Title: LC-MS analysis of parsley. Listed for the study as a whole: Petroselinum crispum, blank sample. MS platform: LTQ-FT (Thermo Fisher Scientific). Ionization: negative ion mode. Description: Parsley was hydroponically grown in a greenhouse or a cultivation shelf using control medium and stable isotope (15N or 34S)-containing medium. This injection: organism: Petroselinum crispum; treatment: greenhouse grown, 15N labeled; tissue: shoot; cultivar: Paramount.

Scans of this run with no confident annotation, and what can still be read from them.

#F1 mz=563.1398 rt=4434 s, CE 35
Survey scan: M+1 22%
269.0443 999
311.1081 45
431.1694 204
Tentative composition C26H27O14-. A better scan would help confirm this.

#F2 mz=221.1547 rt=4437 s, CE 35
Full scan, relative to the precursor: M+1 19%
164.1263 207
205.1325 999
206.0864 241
Tentative composition C14H21O2-. A better scan would help confirm this. Some main peaks are unassigned, so the spectrum may be mixed.

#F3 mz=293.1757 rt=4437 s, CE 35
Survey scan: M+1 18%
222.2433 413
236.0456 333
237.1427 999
Tentative composition C17H25O4-. Some main peaks are unassigned, so the spectrum may be mixed.

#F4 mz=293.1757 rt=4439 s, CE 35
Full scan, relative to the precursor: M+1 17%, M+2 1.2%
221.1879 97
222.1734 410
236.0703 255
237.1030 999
Tentative composition C17H25O4-. A better scan would help confirm this. Some main peaks are unassigned, so the spectrum may be mixed.

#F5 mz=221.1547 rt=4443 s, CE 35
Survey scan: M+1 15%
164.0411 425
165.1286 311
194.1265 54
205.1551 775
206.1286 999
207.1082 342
Tentative composition C14H21O2-. Some main peaks are unassigned, so the spectrum may be mixed.

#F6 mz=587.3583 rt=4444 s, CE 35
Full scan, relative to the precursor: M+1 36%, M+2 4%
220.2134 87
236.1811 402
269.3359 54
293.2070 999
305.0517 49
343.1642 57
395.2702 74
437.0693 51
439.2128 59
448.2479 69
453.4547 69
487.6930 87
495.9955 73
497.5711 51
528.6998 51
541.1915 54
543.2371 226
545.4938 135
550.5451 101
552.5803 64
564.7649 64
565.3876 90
Tentative composition C34H51O8-. A better scan would help confirm this. Some main peaks are unassigned, so the spectrum may be mixed.

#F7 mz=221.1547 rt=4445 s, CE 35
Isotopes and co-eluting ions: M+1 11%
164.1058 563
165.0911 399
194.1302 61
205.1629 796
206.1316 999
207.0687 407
Tentative composition C14H21O2-.

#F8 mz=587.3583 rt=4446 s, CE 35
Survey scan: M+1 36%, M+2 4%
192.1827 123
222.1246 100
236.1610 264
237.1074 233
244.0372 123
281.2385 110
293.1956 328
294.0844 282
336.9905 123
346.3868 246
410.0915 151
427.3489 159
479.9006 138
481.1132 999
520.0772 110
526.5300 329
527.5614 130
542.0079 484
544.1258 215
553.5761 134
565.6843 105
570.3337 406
Tentative composition C34H51O8-. A better scan would help confirm this. Some main peaks are unassigned, so the spectrum may be mixed.

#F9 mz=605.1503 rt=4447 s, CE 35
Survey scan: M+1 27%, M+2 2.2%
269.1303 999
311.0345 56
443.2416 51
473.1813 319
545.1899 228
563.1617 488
Tentative composition C28H29O15-. A better scan would help confirm this. Some main peaks are unassigned, so the spectrum may be mixed.

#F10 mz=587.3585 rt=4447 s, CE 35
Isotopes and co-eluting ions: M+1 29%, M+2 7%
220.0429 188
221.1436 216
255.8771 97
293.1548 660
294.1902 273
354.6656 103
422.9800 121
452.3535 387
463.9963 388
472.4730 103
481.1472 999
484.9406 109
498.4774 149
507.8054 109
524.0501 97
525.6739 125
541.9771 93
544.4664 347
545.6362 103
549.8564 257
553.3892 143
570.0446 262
Tentative composition C34H51O8-. A better scan would help confirm this. Some main peaks are unassigned, so the spectrum may be mixed.

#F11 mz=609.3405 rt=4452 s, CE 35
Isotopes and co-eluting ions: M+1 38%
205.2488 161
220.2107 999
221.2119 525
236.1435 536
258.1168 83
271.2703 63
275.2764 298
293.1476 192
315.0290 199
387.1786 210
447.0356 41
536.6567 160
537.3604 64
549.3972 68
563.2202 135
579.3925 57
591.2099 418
Tentative composition C34H50NaO8-. This ion alone may not settle the call. Some main peaks are unassigned, so the spectrum may be mixed.

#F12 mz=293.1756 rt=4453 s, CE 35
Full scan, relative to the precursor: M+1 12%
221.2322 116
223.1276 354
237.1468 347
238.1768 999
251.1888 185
The ion is C17H25O4-. A better scan would help confirm this. Some main peaks are unassigned, so the spectrum may be mixed.

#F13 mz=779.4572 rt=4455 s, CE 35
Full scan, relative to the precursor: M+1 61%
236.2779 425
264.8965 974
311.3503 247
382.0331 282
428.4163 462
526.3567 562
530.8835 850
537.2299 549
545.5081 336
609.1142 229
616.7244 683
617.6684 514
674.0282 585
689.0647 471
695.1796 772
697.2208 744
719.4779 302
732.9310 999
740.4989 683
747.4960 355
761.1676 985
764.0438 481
Tentative composition C42H67O13-. Some main peaks are unassigned, so the spectrum may be mixed.

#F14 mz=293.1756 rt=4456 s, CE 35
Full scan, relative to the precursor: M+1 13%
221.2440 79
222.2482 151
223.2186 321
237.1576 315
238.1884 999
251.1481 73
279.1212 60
Tentative composition C17H25O4-. A better scan would help confirm this. Some main peaks are unassigned, so the spectrum may be mixed.

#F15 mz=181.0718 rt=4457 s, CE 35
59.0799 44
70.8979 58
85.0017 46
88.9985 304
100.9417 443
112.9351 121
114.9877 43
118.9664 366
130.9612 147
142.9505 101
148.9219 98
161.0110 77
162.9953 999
Tentative composition C6H13O6-. Some main peaks are unassigned, so the spectrum may be mixed. The spectrum may be mixed.
